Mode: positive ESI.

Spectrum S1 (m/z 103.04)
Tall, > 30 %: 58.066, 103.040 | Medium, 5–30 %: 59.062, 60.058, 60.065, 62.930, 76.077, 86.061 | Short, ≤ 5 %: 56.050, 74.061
Unassigned. It comes off at 2.2 min.

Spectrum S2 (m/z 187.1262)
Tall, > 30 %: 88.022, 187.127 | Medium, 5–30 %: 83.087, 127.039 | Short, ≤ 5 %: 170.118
Fragments with one fitting formula: 83.087 C6H11+. It comes off at 2.3 min.

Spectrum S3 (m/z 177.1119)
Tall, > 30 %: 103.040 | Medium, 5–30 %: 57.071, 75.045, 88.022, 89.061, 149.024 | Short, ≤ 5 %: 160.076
Fragments with one fitting formula: 103.040 C4H7O3+, 89.061 C4H9O2+, 75.045 C3H7O2+, 57.071 C4H9+. It comes off at 2.2 min.

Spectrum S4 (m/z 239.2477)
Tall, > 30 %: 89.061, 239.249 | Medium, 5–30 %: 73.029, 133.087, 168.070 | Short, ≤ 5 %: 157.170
No confident match or formula. It comes off at 2.1 min.

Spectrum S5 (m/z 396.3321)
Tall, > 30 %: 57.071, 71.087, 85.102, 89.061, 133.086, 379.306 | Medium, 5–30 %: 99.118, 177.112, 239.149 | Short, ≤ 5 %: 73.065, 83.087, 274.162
Fragments with one fitting formula: 99.118 C7H15+, 89.061 C4H9O2+, 85.102 C6H13+, 71.087 C5H11+. It comes off at 2.1 min.

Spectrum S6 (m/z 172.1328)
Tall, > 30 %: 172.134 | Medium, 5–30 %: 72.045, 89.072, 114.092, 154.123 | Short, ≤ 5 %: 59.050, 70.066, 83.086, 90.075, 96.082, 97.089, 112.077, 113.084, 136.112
Fragments with one fitting formula: 114.092 C6H12NO+, 112.077 C6H10NO+, 96.082 C6H10N+, 83.086 C6H11+, 72.045 C3H6NO+, 70.066 C4H8N+, 59.050 C3H7O+. It comes off at 2.1 min.

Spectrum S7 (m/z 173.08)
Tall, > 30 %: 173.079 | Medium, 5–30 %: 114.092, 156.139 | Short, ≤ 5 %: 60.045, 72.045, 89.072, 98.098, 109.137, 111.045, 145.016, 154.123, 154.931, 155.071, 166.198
Fragments with one fitting formula: 155.071 C8H11O3+, 111.045 C6H7O2+. It comes off at 2.3 min.

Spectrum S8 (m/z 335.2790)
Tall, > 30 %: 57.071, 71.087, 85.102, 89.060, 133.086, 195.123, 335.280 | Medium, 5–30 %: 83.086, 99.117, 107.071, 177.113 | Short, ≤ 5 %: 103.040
Fragments with one fitting formula: 133.086 C6H13O3+, 107.071 C4H11O3+, 99.117 C7H15+, 89.060 C4H9O2+, 85.102 C6H13+, 83.086 C6H11+, 71.087 C5H11+. It comes off at 2.2 min.

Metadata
Sample origin: Bradyrhizobium
MS platform: Q Exactive
Preparation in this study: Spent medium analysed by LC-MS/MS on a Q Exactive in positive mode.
This injection: treatment: bacterial isolate incubation in plant exudates; method: Q Exactive, positive mode, LC-MS/MS; material: spent medium; strain: URHA0013
Data set: Avena isolates exudates uptake
Tags: Avena, isolates, exudates, uptake
